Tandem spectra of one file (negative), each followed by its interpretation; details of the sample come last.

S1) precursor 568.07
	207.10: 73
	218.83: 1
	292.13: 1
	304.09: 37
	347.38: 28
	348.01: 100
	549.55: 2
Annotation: Tentatively Rebeccamycin, COC1C(CO)OC(n2c3c(Cl)cccc3c3c4c(c5c6cccc(Cl)c6[nH]c5c32)C(O)=NC4=O)C(O)C1O (C27H21Cl2N3O7, [M-H]-). Elutes at 1.3 min. Energy setting: 35.

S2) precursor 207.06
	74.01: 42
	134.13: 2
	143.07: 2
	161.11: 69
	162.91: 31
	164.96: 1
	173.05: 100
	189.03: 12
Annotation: Best ion formula, uncertain: C10H11N2OS-. May be an in-source fragment. Elutes at 3.9 min. Energy setting: 35.

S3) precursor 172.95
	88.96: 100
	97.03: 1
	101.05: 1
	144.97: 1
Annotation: Reads as inorganic or metal-containing ion. Estimated probability 0.65. Elutes at 5.7 min. Energy setting: 35.

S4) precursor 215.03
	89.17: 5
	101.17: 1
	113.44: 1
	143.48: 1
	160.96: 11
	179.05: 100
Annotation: Best ion formula, uncertain: C6H12ClO6-. Another ion of the same compound would help confirm this. Elutes at 6.0 min. Energy setting: 35.

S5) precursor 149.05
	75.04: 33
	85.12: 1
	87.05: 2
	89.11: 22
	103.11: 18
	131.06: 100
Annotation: Best ion formula, uncertain: C5H9O5-. Elutes at 7.0 min. Energy setting: 35.

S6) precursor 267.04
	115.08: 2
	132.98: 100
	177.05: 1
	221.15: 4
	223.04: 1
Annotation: Reads as inorganic or metal-containing ion. Estimated probability 0.65. Elutes at 7.2 min. Energy setting: 35.

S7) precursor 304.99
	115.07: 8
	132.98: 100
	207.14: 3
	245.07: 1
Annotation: Reads as inorganic or metal-containing ion. Estimated probability 0.65. Elutes at 7.4 min. Energy setting: 35.

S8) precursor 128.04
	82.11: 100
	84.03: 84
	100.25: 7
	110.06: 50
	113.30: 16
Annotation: Best ion formula, uncertain: C5H6NO3-. Elutes at 10.5 min. Energy setting: 35.

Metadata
Listed for the study as a whole: Jatropha curcas, blank sample
MS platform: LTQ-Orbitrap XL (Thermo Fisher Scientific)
Sample: dev stage: stage 4; isolate: KDRI2022_SE15_JC0004; tissue: fruit; organism: Jatropha curcas
Dataset: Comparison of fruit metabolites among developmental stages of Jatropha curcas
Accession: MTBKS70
